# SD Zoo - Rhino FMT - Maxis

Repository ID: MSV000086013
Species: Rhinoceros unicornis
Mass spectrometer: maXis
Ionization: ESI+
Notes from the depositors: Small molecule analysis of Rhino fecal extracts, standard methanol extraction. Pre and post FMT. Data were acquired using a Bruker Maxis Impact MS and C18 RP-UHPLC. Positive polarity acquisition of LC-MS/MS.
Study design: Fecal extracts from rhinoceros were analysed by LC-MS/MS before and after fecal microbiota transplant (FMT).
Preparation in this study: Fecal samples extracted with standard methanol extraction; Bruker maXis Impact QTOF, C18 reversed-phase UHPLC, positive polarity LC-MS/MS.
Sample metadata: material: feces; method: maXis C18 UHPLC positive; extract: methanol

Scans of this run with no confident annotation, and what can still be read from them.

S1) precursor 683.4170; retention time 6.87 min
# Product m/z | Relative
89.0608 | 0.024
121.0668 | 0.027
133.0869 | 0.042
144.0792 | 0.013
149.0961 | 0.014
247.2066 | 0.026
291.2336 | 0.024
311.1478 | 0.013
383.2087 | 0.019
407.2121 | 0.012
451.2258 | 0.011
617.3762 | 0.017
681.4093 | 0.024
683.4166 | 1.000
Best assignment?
Small ions: 89.0608 C4H9O2+. Often a marker: 89.0608 (polyethylene glycol unit); isomers are possible. Formula: undetermined. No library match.

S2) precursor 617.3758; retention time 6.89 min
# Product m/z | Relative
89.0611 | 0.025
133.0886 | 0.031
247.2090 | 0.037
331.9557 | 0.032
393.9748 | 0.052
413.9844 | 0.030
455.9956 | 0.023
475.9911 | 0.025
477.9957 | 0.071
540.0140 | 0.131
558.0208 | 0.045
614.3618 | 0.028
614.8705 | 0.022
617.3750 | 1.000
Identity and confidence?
Small ions: 89.0611 C4H9O2+. Often a marker: 89.0611 (polyethylene glycol unit); isomers are possible. Formula: undetermined. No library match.

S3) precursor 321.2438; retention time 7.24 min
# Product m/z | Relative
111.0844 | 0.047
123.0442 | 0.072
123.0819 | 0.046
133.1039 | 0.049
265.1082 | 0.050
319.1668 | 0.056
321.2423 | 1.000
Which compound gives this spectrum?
Tentative composition C20H33O3+.

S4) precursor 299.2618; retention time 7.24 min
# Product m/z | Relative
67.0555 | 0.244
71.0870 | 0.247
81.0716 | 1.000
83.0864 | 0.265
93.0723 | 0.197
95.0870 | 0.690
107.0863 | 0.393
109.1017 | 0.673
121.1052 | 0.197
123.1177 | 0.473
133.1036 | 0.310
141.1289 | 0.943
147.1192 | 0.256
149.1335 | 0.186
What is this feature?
Ion formula C18H35O3+; adduct and structure open. Confidence 1.00.
Fragment ions: 149.1335: C11H17+ | 141.1289: C9H17O+ | 123.1177: C9H15+ | 109.1017: C8H13+ | 107.0863: C8H11+ | 95.0870: C7H11+ | 83.0864: C6H11+ | 71.0870: C5H11+ | 67.0555: C5H7+

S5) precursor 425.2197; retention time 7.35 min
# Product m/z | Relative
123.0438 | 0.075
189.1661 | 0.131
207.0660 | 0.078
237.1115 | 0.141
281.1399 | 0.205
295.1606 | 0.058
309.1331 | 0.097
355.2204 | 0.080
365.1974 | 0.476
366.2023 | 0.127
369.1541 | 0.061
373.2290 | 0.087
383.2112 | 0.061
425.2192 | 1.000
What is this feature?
Neutral losses: C2H2O to 383.2112, C2H4O2 to 365.1974. Formula: undetermined. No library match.

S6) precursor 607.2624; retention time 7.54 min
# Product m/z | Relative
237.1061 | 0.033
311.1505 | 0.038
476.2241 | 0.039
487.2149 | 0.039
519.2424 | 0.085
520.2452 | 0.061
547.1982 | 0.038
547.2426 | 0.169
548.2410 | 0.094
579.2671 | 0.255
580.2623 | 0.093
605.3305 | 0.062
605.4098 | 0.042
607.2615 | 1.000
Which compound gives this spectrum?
Neutral losses: CO to 579.2671, C2H4O2 to 547.2426. Tentative formulas, best first: C31H40N2NaO9+ (score 0.49, explains 80%); C28H39N4O11+ (score 0.15, explains 80%). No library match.

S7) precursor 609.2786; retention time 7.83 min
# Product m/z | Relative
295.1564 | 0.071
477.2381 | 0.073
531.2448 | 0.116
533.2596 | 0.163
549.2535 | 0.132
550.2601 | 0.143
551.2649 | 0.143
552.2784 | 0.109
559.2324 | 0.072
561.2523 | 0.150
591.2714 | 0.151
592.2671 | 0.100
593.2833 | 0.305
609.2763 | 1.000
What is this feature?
Tentative composition C23H41N6O13+. This spectrum alone may not be enough to confirm it. Confidence 0.55.
Fragment ions: 609.2763: C23H41N6O13+ precursor | 561.2523: C22H37N6O11+ loss of CH4O2 | 551.2649: C21H39N6O11+ loss of C2H2O2 | 549.2535: C21H37N6O11+ loss of C2H4O2 | 533.2596: C21H37N6O10+ loss of C2H4O3 | 531.2448: C21H35N6O10+ loss of C2H6O3

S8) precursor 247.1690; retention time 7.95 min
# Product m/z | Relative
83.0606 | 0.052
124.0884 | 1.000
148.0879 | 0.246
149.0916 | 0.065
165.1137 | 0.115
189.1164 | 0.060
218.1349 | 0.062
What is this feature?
Tentative composition C12H19N6+. Confidence 0.74.
Fragment ions: 165.1137: C8H13N4+ loss of C4H6N2 | 148.0879: C8H10N3+ loss of C4H9N3 | 124.0884: C6H10N3+ | 83.0606: C4H7N2+

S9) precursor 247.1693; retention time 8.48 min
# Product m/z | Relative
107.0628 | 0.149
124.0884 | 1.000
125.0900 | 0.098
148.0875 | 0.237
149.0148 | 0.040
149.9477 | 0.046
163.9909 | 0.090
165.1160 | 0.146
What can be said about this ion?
Possibly a dimer of the ion at 124.0884. Tentative formulas, best first: C16H23O2+ (score 0.65, explains 45%). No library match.

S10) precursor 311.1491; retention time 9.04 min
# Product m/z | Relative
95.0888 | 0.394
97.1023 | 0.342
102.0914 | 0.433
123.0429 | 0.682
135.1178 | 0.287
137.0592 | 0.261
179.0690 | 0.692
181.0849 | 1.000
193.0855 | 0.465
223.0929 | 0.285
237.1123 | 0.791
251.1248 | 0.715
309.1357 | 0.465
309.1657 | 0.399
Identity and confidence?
Tentative composition C14H24NaO6+. A better scan would help confirm this. Confidence 0.68.
Fragment ions: 251.1248: C12H20NaO4+ loss of C2H4O2 | 181.0849: C8H14NaO3+ | 179.0690: C8H12NaO3+ | 137.0592: C8H9O2+ | 135.1178: C10H15+ | 123.0429: C5H8NaO2+ | 97.1023: C7H13+

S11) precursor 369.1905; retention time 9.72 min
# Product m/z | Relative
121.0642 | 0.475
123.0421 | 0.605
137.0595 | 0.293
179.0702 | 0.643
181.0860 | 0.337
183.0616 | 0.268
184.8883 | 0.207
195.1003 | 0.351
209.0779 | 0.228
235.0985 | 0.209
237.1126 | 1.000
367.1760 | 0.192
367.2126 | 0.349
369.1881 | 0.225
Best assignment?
Tentative composition C17H30NaO7+. This ion alone may not settle the call. Confidence 0.64.
Fragment ions: 369.1881: C17H30NaO7+ precursor | 209.0779: C9H14NaO4+ | 195.1003: C9H16NaO3+ | 181.0860: C10H13O3+ | 179.0702: C10H11O3+ | 137.0595: C8H9O2+ | 123.0421: C5H8NaO2+ | 121.0642: C8H9O+

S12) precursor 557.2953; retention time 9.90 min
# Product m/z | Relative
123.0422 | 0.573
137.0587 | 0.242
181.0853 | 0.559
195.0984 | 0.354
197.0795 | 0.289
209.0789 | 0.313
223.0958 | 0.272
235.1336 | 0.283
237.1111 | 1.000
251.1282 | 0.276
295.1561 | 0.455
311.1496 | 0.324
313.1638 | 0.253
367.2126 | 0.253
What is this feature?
Tentative formulas, best first: C26H46NaO11+ (score 0.11, explains 93%). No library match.

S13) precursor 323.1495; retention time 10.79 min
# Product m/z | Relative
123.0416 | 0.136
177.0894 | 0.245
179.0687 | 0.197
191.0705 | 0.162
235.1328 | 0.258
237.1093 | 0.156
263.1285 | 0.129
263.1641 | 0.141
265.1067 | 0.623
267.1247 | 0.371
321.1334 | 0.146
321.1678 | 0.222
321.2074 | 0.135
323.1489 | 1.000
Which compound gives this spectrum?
Tentative composition C15H24NaO6+. This spectrum alone may not be enough to confirm it. Confidence 0.69.
Fragment ions: 323.1489: C15H24NaO6+ precursor | 267.1247: C14H19O5+ loss of CH5NaO | 237.1093: C11H18NaO4+ loss of C4H6O2 | 179.0687: C8H12NaO3+ | 177.0894: C9H14NaO2+ | 123.0416: C5H8NaO2+

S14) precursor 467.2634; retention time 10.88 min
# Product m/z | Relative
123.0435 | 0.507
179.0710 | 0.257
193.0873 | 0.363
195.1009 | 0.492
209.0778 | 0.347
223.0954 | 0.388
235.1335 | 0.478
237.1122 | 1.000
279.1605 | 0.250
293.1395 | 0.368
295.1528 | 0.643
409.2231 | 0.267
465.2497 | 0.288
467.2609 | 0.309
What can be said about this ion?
Formula: undetermined. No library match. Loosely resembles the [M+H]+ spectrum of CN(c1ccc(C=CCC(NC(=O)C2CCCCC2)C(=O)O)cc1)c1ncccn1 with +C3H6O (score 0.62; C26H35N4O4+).

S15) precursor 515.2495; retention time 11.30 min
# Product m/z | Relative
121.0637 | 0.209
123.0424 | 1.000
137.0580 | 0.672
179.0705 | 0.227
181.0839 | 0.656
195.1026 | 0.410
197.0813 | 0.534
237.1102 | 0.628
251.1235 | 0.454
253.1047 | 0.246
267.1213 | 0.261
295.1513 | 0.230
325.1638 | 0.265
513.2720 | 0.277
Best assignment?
Tentative composition C23H40NaO11+. A better scan would help confirm this. Confidence 0.64.
Fragment ions: 295.1513: C14H24NaO5+ | 267.1213: C12H20NaO5+ | 253.1047: C11H18NaO5+ | 237.1102: C11H18NaO4+ | 197.0813: C10H13O4+ | 195.1026: C11H15O3+ | 181.0839: C8H14NaO3+ | 179.0705: C10H11O3+ | 137.0580: C6H10NaO2+ | 123.0424: C5H8NaO2+ | 121.0637: C6H10NaO+

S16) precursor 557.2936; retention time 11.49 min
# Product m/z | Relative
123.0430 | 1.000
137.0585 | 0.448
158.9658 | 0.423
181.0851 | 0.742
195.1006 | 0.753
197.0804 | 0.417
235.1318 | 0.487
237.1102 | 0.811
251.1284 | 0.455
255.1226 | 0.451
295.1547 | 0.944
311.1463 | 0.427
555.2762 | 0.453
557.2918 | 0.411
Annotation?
Tentative formulas, best first: C26H46NaO11+ (score 0.10, explains 91%). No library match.

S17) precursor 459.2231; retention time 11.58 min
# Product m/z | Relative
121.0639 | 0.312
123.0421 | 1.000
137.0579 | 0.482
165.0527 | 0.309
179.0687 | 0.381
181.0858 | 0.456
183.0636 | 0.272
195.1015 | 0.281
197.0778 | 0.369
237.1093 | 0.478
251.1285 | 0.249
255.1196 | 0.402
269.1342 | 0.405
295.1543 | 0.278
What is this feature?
Tentative composition C20H36NaO10+. This ion alone may not settle the call. Confidence 0.66.
Fragment ions: 295.1543: C14H24NaO5+ | 255.1196: C11H20NaO5+ | 251.1285: C14H19O4+ | 237.1093: C11H18NaO4+ | 197.0778: C8H14NaO4+ | 183.0636: C7H12NaO4+ | 181.0858: C10H13O3+ | 179.0687: C8H12NaO3+ | 165.0527: C7H10NaO3+ | 137.0579: C6H10NaO2+ | 123.0421: C5H8NaO2+

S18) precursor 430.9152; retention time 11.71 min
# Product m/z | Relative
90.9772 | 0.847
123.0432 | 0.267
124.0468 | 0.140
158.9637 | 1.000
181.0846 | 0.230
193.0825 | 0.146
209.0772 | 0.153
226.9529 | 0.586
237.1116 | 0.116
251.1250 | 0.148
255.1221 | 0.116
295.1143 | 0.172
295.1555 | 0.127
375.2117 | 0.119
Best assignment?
Reads as inorganic or metal-containing ion. A better scan would help confirm this. Confidence 0.72.

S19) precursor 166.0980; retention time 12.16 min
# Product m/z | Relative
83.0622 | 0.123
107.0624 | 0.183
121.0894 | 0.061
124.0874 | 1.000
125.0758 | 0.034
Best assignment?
C8H12N3O+; most likely C8H11N3O as [M+H]+. No structure assigned. Confidence 0.88.
Structure candidates for C8H11N3O [M+H]+, most likely first: CC(=O)Nc1nc(N)ccc1C (in silico) 0.09 | CC(=O)Nc1ccc(C)c(N)n1 (in silico) 0.05 | CC(=O)Nc1cc(C)cc(N)n1 (in silico) 0.03 | not listed 0.83
Fragment ions: 124.0874: C6H10N3+ loss of C2H2O
